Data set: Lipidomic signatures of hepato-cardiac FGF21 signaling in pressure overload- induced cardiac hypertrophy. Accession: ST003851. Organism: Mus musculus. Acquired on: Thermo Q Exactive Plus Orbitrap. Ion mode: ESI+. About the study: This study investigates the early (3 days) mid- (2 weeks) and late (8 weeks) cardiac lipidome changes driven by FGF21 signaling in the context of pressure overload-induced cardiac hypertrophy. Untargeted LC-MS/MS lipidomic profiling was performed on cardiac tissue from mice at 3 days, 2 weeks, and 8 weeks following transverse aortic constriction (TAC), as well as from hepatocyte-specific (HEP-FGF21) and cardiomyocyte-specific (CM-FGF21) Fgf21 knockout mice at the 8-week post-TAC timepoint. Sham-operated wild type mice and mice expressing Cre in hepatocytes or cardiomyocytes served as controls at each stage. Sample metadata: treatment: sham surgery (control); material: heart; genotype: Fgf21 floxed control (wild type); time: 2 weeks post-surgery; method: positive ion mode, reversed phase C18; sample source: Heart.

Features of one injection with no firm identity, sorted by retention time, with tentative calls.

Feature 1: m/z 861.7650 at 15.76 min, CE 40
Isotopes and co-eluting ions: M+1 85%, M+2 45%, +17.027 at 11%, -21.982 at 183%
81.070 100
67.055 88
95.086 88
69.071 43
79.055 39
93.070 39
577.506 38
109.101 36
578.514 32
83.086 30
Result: Best ion formula, uncertain: C53H101N2O6+. This ion alone may not settle the call. (p = 0.67).
Annotated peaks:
- 578.514 C36H68NO4+
- 577.506 C36H67NO4+•
- 109.101 C8H13+
- 95.086 C7H11+
- 93.070 C7H9+
- 83.086 C6H11+
- 81.070 C6H9+
- 79.055 C6H7+
- 69.071 C5H9+
- 67.055 C5H7+

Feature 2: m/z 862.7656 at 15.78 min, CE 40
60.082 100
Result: Best ion formula, uncertain: C54H102NO6+. What was isolated is the M+2 isotope of that ion. (p = 0.73) The spectrum may be mixed.

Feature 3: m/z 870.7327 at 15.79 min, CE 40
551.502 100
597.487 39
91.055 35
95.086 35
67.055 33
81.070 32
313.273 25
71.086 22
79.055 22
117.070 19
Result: Small ions: 117.070 C9H9+, 95.086 C7H11+, 91.055 C7H7+, 81.070 C6H9+, 79.055 C6H7+, 71.086 C5H11+, 67.055 C5H7+. Possible markers: 91.055 (benzyl or tropylium). The spectrum may be mixed.

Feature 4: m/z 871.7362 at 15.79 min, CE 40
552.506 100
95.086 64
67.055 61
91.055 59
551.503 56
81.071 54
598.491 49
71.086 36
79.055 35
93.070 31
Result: Small ions: 95.086 C7H11+, 93.070 C7H9+, 91.055 C7H7+, 81.071 C6H9+, 79.055 C6H7+, 71.086 C5H11+, 67.055 C5H7+. Possible markers: 91.055 (benzyl or tropylium). The spectrum may be mixed.

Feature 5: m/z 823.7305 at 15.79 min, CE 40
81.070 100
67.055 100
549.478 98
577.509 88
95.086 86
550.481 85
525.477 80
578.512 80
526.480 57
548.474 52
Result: Small ions: 95.086 C7H11+, 81.070 C6H9+, 67.055 C5H7+. The spectrum may be mixed.

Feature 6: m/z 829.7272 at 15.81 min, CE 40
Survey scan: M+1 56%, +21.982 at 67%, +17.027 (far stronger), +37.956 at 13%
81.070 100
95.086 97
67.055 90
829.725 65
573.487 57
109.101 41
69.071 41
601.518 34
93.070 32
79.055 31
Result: Small ions: 109.101 C8H13+, 95.086 C7H11+, 93.070 C7H9+, 81.070 C6H9+, 79.055 C6H7+, 69.071 C5H9+, 67.055 C5H7+.

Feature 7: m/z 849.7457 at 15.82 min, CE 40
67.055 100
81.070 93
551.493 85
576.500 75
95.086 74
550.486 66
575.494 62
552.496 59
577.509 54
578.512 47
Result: Small ions: 95.086 C7H11+, 81.070 C6H9+, 67.055 C5H7+. The spectrum may be mixed.

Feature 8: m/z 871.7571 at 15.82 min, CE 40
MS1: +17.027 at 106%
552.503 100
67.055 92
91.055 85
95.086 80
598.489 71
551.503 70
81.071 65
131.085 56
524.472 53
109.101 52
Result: The ion is C55H100NO6+. What was isolated is the M+1 isotope of that ion. (p = 0.98)

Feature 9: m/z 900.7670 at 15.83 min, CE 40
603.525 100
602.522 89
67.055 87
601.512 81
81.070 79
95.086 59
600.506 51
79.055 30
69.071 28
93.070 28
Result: Small ions: 95.086 C7H11+, 93.070 C7H9+, 81.070 C6H9+, 79.055 C6H7+, 69.071 C5H9+, 67.055 C5H7+. The spectrum may be mixed.

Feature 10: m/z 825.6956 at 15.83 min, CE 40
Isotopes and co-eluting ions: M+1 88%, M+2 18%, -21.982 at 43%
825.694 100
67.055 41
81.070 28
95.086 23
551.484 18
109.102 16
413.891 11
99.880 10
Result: Best ion formula, uncertain: C51H94NaO6+.
Annotated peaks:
- 825.694 C51H94NaO6+ (precursor)
- 551.484 C36H64NaO2+
- 109.102 C8H13+
- 95.086 C7H11+
- 81.070 C6H9+
- 67.055 C5H7+

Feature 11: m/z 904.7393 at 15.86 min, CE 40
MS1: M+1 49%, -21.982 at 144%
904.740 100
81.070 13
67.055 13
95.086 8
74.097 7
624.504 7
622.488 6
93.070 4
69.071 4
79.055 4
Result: Best ion formula, uncertain: C57H100NaO6+.

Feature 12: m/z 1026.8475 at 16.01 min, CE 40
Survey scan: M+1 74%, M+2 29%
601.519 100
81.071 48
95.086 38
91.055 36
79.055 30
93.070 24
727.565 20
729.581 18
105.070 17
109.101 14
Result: Best ion formula, uncertain: C67H112NO6+.
Annotated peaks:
- 729.581 C49H77O4+
- 727.565 C49H75O4+
- 601.519 C39H69O4+
- 109.101 C8H13+
- 105.070 C8H9+
- 95.086 C7H11+
- 93.070 C7H9+
- 91.055 C7H7+
- 81.071 C6H9+
- 79.055 C6H7+

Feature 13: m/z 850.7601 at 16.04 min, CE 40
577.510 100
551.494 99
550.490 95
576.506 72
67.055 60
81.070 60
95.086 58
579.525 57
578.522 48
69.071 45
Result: Small ions: 95.086 C7H11+, 81.070 C6H9+, 69.071 C5H9+, 67.055 C5H7+. The spectrum may be mixed.

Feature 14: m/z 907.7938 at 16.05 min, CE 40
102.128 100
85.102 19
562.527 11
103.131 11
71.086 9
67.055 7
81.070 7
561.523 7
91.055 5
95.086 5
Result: Best ion formula, uncertain: C59H104NO5+. What was isolated is the M+1 isotope of that ion. (p = 0.72) The spectrum may be mixed.

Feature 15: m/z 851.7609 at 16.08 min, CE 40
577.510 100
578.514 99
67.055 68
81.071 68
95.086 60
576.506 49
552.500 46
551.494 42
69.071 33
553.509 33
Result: Small ions: 95.086 C7H11+, 81.071 C6H9+, 69.071 C5H9+, 67.055 C5H7+. The spectrum may be mixed.

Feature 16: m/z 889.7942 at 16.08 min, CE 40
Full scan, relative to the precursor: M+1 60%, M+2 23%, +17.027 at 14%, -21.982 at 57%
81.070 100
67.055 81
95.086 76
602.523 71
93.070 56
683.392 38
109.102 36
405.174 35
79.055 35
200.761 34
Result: Best ion formula, uncertain: C55H105N2O6+. This ion alone may not settle the call. (p = 0.52).
Annotated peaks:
- 109.102 C8H13+
- 95.086 C7H11+
- 93.070 C7H9+
- 81.070 C6H9+
- 79.055 C6H7+
- 67.055 C5H7+

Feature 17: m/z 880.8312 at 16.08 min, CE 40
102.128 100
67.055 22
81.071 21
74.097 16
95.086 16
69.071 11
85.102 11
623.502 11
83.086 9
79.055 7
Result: Small ions: 102.128 C6H16N+, 95.086 C7H11+, 85.102 C6H13+, 83.086 C6H11+, 81.071 C6H9+, 79.055 C6H7+, 74.097 C4H12N+, 69.071 C5H9+, 67.055 C5H7+. The spectrum may be mixed.

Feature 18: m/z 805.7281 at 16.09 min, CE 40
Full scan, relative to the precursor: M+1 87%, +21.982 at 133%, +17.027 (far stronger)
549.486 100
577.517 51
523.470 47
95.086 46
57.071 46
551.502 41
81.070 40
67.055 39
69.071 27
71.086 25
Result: Best ion formula, uncertain: C51H97O6+.
Annotated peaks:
- 551.502 C35H67O4+
- 549.486 C35H65O4+
- 95.086 C7H11+
- 81.070 C6H9+
- 71.086 C5H11+
- 69.071 C5H9+
- 67.055 C5H7+
- 57.071 C4H9+

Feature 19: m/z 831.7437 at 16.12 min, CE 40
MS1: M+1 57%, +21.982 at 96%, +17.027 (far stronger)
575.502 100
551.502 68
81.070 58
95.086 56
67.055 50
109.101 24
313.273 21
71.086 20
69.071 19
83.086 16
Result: Best ion formula, uncertain: C53H99O6+.
Annotated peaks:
- 575.502 C37H67O4+
- 551.502 C35H67O4+
- 313.273 C19H37O3+
- 109.101 C8H13+
- 95.086 C7H11+
- 83.086 C6H11+
- 81.070 C6H9+
- 71.086 C5H11+
- 69.071 C5H9+
- 67.055 C5H7+

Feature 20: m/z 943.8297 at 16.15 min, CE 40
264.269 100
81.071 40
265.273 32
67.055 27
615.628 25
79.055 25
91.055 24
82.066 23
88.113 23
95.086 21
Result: Small ions: 95.086 C7H11+, 91.055 C7H7+, 88.113 C5H14N+, 82.066 C5H8N+, 81.071 C6H9+, 79.055 C6H7+, 67.055 C5H7+. Possible markers: 91.055 (benzyl or tropylium). The spectrum may be mixed.

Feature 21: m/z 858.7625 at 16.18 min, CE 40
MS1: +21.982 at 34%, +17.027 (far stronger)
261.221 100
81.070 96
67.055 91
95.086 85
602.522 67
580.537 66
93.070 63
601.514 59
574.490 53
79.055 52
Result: Small ions: 95.086 C7H11+, 93.070 C7H9+, 81.070 C6H9+, 79.055 C6H7+, 67.055 C5H7+.

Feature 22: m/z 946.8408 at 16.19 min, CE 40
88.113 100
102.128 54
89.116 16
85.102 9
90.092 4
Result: Small ions: 102.128 C6H16N+, 88.113 C5H14N+, 85.102 C6H13+. The spectrum may be mixed.

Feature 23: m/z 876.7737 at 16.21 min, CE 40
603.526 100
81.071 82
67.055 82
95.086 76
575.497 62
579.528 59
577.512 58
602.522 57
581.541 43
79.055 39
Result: Small ions: 95.086 C7H11+, 81.071 C6H9+, 79.055 C6H7+, 67.055 C5H7+. The spectrum may be mixed.

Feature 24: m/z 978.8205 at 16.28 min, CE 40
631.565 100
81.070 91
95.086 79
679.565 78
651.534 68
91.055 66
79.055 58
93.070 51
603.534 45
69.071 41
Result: Small ions: 95.086 C7H11+, 93.070 C7H9+, 91.055 C7H7+, 81.070 C6H9+, 79.055 C6H7+, 69.071 C5H9+. Possible markers: 91.055 (benzyl or tropylium). The spectrum may be mixed.

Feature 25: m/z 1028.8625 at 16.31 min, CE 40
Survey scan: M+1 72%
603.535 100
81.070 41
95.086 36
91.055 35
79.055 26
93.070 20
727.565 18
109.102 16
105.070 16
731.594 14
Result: Best ion formula, uncertain: C67H114NO6+.
Annotated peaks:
- 727.565 C49H75O4+
- 603.535 C39H71O4+
- 109.102 C8H13+
- 105.070 C8H9+
- 95.086 C7H11+
- 93.070 C7H9+
- 91.055 C7H7+
- 81.070 C6H9+
- 79.055 C6H7+

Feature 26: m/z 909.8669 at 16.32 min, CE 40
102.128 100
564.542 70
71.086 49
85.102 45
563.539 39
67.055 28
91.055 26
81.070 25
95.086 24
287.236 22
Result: Small ions: 102.128 C6H16N+, 95.086 C7H11+, 91.055 C7H7+, 85.102 C6H13+, 81.070 C6H9+, 71.086 C5H11+, 67.055 C5H7+. Possible markers: 91.055 (benzyl or tropylium). The spectrum may be mixed.

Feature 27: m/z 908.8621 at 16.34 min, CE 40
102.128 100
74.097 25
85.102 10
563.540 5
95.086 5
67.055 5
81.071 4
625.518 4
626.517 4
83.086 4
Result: Best ion formula, uncertain: C57H114NO6+. (p = 0.66) The spectrum may be mixed.
Annotated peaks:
- 563.540 C37H71O3+
- 95.086 C7H11+
- 85.102 C6H13+
- 81.071 C6H9+
- 67.055 C5H7+

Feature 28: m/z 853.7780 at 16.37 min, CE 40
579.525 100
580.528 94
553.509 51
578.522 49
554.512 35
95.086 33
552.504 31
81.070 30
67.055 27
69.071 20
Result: Small ions: 95.086 C7H11+, 81.070 C6H9+, 69.071 C5H9+, 67.055 C5H7+. The spectrum may be mixed.

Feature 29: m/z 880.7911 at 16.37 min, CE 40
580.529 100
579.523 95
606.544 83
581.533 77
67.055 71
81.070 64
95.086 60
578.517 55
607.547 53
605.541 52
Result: Small ions: 95.086 C7H11+, 81.070 C6H9+, 67.055 C5H7+. The spectrum may be mixed.

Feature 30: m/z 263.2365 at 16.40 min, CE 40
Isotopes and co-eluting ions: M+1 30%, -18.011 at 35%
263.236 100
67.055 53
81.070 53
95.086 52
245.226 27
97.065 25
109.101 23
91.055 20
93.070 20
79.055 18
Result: The ion is C18H31O+. Class: Fatty Acyls. (p = 1.00).
Annotated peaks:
- 263.236 C18H31O+ (precursor)
- 245.226 C18H29+ loss of H2O
- 109.101 C8H13+
- 97.065 C6H9O+
- 95.086 C7H11+
- 93.070 C7H9+
- 91.055 C7H7+
- 81.070 C6H9+
- 79.055 C6H7+
- 67.055 C5H7+

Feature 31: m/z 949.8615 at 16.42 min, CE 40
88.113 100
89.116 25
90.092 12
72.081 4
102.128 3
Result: Small ions: 90.092 C4H12NO+, 88.113 C5H14N+. The spectrum may be mixed.

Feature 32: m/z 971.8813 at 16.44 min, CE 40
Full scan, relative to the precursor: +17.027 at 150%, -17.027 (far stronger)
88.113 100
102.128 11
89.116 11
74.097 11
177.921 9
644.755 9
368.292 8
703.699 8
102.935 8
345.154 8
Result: The ion is C62H116NO6+. What was isolated is the M+1 isotope of that ion. (p = 0.90)

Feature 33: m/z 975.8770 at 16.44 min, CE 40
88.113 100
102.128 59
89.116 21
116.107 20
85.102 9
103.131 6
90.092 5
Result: Small ions: 102.128 C6H16N+, 88.113 C5H14N+, 85.102 C6H13+. The spectrum may be mixed.

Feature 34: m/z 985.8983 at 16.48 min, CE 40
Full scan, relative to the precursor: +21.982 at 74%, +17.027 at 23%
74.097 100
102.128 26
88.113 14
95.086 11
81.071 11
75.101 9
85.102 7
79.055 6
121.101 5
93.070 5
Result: The ion is C63H118NO6+. Class: Glycerolipids. What was isolated is the M+1 isotope of that ion. (p = 0.97)
